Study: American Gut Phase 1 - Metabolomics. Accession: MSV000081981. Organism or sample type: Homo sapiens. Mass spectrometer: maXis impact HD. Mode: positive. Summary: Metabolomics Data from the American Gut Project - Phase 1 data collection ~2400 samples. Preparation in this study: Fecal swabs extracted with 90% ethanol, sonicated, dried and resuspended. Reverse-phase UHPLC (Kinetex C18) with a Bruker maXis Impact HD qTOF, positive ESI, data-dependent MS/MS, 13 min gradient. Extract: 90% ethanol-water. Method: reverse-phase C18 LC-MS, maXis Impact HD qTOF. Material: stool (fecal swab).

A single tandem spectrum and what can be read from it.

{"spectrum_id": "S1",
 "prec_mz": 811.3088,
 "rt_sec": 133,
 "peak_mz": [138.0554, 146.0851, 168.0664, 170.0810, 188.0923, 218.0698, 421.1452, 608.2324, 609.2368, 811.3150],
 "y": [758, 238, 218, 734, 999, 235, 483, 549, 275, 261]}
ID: Low-mass fragments fit 138.0554 C7H8NO2+.
